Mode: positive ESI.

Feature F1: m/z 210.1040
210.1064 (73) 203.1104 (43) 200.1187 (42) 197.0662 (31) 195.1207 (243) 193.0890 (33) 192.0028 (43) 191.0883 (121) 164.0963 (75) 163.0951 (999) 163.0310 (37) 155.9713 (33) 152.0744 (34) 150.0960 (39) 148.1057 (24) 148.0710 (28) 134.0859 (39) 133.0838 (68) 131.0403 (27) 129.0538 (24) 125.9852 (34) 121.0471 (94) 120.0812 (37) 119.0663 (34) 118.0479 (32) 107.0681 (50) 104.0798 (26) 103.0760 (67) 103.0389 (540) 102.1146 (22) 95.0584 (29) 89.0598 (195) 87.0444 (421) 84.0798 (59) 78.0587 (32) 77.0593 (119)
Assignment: By mass alone: 84.0798 C5H10N+. No confident formula. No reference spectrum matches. RT 74 s.

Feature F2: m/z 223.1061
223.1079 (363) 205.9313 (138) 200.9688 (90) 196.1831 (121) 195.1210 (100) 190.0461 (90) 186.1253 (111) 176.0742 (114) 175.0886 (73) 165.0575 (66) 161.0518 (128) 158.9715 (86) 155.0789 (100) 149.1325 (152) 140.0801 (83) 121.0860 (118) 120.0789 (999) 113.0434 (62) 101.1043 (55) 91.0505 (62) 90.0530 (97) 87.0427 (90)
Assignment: Ion formula probably C11H15N2O3+. A better scan would help confirm this. RT 80 s.

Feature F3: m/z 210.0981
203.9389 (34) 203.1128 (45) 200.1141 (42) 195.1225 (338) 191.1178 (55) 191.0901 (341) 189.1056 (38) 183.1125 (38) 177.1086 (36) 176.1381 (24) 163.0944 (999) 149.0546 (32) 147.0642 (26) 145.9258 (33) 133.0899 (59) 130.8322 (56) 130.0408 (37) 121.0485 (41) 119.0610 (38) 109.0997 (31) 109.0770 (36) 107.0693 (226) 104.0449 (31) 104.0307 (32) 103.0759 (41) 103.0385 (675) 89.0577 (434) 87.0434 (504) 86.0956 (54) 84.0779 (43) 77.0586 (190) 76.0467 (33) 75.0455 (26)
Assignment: Ion formula probably C7H16NO6+. A better scan would help confirm this. RT 82 s.
Peak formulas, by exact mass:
77.0586 = C3H9O2+
87.0434 = C4H7O2+
89.0577 = C4H9O2+
103.0385 = C4H7O3+
103.0759 = C5H11O2+
107.0693 = C4H11O3+
121.0485 = C4H9O4+ (C3H7NO2 lost)

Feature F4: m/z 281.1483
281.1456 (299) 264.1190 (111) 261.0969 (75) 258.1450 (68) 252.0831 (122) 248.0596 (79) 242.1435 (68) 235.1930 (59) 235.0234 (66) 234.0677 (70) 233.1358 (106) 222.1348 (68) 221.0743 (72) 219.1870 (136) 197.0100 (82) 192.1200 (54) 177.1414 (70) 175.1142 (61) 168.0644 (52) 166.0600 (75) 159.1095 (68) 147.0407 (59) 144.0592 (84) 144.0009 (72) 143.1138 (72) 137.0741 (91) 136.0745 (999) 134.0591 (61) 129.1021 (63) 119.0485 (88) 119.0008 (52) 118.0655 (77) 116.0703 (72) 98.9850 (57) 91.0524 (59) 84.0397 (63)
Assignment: C14H21N2O4+; most likely C14H20N2O4 as [M+H]+. No structure assigned. RT 86 s.
Peak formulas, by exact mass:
91.0524 = C7H7+
116.0703 = C5H10NO2+
118.0655 = C8H8N+
119.0485 = C8H7O+
129.1021 = C6H13N2O+
134.0591 = C8H8NO+
136.0745 = C8H10NO+
168.0644 = C8H10NO3+
264.1190 = C14H18NO4+ (NH3 lost)
281.1456 = C14H21N2O4+ precursor

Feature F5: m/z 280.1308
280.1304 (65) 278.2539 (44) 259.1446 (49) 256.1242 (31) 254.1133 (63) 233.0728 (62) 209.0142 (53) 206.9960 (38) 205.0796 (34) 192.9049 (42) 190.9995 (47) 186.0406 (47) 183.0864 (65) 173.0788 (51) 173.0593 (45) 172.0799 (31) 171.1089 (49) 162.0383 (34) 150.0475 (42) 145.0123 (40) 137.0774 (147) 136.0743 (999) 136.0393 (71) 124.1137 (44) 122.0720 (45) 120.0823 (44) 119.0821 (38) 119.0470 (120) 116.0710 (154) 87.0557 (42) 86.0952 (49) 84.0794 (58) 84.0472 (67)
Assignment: By mass alone: 116.0710 C5H10NO2+, 84.0794 C5H10N+. Formula candidates: C11H23NO5P+ 0.23. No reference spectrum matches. RT 100 s.

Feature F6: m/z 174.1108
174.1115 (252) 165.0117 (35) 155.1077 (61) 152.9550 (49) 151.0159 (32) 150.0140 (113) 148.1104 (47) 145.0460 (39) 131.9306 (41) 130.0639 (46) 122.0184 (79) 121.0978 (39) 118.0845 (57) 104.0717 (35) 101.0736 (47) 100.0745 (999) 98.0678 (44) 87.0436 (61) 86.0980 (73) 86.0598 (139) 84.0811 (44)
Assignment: C8H16NO3+; most likely C8H15NO3 as [M+H]+. No structure assigned. A better scan would help confirm this. RT 104 s.
Peak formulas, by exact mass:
84.0811 = C5H10N+ (C3H6O3 lost)
86.0598 = C4H8NO+ (C4H8O2 lost)
87.0436 = C4H7O2+ (C4H9NO lost)
100.0745 = C5H10NO+ (C3H6O2 lost)
118.0845 = C5H12NO2+ (C3H4O lost)
174.1115 = C8H16NO3+ precursor

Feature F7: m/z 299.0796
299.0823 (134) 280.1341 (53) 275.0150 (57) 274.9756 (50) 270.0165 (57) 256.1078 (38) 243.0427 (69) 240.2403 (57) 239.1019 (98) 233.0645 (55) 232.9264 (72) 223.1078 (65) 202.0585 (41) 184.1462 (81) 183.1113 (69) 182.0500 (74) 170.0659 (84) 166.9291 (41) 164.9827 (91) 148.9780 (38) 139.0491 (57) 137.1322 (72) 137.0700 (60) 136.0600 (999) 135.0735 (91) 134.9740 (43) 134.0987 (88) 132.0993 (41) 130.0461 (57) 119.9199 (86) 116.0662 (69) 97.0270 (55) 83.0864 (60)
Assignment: Formula candidates: C11H15N4O4S+ 0.10. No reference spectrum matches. RT 104 s.

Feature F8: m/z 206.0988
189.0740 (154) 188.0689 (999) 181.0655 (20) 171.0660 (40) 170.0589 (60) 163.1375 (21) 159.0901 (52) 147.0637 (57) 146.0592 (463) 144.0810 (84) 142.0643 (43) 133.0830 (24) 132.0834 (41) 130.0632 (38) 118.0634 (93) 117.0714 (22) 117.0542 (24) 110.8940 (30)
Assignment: [M+H]+ of C11H12N2O2, probably Tryptophan, NC(Cc1c[nH]c2ccccc12)C(=O)O. The selected precursor is its M+1 isotope peak. RT 104 s.

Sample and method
Organism or sample type: Homo sapiens
Acquired on: maXis
Study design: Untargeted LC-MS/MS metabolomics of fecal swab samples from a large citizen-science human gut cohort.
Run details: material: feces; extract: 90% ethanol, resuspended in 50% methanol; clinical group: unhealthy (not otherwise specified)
Dataset: AmericanGut3K dataset
Keywords: Fecal
Accession: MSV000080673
